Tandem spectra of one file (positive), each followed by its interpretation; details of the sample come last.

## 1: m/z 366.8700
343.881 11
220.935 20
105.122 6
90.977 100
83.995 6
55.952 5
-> Best ion formula, uncertain: C11H5BrNaO4S2+. Some main peaks are unassigned, so the spectrum may be mixed. Elutes at 0.8 min.

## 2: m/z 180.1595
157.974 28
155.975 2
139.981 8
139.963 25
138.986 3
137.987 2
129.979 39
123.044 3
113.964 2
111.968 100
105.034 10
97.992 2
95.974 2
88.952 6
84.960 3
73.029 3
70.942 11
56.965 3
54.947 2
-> Likely inorganic or metal-containing ion. Confidence 0.80. Elutes at 0.9 min.

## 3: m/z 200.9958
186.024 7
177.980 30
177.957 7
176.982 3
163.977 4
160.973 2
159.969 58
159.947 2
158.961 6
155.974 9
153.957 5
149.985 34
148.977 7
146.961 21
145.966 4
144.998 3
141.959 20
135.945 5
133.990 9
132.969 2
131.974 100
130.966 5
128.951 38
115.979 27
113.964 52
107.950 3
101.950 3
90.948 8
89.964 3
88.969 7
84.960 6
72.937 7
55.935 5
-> Likely inorganic or metal-containing ion. Confidence 0.80. Elutes at 0.3 min.

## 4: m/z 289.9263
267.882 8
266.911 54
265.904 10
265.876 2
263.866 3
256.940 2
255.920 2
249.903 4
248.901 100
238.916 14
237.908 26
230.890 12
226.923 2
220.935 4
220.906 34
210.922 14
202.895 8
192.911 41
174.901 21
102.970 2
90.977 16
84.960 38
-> Likely inorganic or metal-containing ion. Confidence 0.80. Elutes at 0.9 min.

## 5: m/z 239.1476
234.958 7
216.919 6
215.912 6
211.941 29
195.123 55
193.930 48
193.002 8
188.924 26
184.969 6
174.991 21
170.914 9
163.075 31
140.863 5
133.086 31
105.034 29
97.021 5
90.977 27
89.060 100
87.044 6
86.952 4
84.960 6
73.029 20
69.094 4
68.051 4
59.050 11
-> [M+H]+ of C10H22O6, probably pentaethylene glycol, OCCOCCOCCOCCOCCO. A better scan would help confirm this. Confidence 0.72. Elutes at 0.4 min.
Peak assignments: m/z 59.050 C3H7O+ | m/z 73.029 C3H5O2+ | m/z 87.044 C4H7O2+ | m/z 89.060 C4H9O2+ (piece *CCOCCO) | m/z 105.034 C7H5O+ | m/z 133.086 C6H13O3+ (piece *CCOCCOCCO) | m/z 195.123 C8H19O5+
Ranked candidates for C10H22O6 [M+H]+: pentaethylene glycol, OCCOCCOCCOCCOCCO: 0.72 | something else: 0.28

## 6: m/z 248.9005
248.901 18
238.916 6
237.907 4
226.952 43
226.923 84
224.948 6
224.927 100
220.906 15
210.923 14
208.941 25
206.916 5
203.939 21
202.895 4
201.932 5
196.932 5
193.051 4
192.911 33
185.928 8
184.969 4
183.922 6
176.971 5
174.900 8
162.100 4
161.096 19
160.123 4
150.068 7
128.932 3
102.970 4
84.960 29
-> Likely inorganic or metal-containing ion. Confidence 0.80. Elutes at 0.8 min.

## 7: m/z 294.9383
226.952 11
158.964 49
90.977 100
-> Likely inorganic or metal-containing ion. Confidence 0.80. Elutes at 0.3 min.

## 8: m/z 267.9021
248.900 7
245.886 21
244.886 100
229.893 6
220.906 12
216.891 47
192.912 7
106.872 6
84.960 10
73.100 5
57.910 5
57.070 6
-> Likely inorganic or metal-containing ion. Confidence 0.80. Elutes at 0.7 min.

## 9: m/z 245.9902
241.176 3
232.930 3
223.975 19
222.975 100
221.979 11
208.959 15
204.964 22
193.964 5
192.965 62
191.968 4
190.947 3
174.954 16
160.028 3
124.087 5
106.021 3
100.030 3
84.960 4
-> Likely inorganic or metal-containing ion. Confidence 0.80. Elutes at 0.3 min.

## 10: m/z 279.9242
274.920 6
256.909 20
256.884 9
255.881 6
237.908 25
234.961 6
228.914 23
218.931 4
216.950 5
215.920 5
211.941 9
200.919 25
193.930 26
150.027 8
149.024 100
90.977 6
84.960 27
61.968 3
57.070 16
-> Likely inorganic or metal-containing ion. Confidence 0.80. Elutes at 0.8 min.

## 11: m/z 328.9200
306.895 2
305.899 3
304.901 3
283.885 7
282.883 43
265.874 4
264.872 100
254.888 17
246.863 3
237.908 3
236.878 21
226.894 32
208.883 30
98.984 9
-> Likely inorganic or metal-containing ion. Confidence 0.80. Elutes at 0.3 min.

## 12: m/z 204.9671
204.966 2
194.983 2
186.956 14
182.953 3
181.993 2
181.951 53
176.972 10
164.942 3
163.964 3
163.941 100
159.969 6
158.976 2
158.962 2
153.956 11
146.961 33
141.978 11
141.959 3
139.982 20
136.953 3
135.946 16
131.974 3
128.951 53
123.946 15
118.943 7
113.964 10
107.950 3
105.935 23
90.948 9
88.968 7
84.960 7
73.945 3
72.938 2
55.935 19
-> Likely inorganic or metal-containing ion. Confidence 0.80. Elutes at 0.1 min.

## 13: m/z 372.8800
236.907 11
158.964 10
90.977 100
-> Likely inorganic or metal-containing ion. Confidence 0.80. Elutes at 0.2 min.

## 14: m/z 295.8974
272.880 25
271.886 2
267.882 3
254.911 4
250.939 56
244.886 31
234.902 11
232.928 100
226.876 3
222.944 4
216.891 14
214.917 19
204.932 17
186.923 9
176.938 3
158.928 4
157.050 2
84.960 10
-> Likely inorganic or metal-containing ion. Confidence 0.80. Elutes at 0.7 min.

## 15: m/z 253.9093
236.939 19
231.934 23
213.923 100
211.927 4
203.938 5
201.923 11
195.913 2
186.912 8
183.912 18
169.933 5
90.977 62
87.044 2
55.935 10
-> Likely inorganic or metal-containing ion. Confidence 0.80. Elutes at 0.3 min.

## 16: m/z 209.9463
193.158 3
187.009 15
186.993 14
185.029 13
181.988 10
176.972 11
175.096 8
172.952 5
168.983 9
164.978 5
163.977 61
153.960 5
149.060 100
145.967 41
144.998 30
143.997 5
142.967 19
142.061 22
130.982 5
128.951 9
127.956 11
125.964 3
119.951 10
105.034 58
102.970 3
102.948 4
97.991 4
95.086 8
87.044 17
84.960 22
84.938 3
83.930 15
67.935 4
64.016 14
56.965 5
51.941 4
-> No confident formula. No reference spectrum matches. Elutes at 0.3 min.

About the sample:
MS platform: Q Exactive
Preparation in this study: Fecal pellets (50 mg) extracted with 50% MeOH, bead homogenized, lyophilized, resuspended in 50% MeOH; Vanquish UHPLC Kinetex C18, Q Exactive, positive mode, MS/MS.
Run type: standard
Material: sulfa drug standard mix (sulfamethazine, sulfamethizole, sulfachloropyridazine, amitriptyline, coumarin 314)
Title: ONR RatStudy
Tags: Sleep Deprivation
Accession: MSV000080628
